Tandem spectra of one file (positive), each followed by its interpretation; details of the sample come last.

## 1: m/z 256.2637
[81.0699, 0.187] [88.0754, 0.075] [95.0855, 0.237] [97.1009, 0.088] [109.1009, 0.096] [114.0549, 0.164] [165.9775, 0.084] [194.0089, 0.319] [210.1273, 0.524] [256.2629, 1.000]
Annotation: Ion formula probably C16H34NO+. RT 36 s.

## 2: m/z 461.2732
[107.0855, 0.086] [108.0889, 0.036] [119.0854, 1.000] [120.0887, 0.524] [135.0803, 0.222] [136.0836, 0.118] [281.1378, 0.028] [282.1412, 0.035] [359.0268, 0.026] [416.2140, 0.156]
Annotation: Ion formula probably C26H38NO6+. What was isolated is the M+1 isotope of that ion. (p = 0.58). RT 42 s.

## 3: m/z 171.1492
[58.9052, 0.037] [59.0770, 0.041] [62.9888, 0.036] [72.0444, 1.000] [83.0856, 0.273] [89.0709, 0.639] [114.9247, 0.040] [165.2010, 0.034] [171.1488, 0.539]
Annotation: C9H19N2O+; most likely C9H18N2O as [M+H]+. No structure assigned. (p = 0.89). RT 46 s.
Possible structures for C9H18N2O [M+H]+ (probability): 3-Cyclohexyl-1,1-dimethylurea, CN(C)C(=O)NC1CCCCC1 (0.28); something else (0.72)
Annotated peaks: 72.0444 C3H6NO+ loss of C6H13N; 83.0856 C6H11+ loss of C3H8N2O; 89.0709 C3H9N2O+ loss of C6H10; 171.1488 C9H19N2O+ (precursor)

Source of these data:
Mass spectrometer: Thermo Fusion
Run type: standard
Material: metabolite standards
Method: positive ion mode
Title: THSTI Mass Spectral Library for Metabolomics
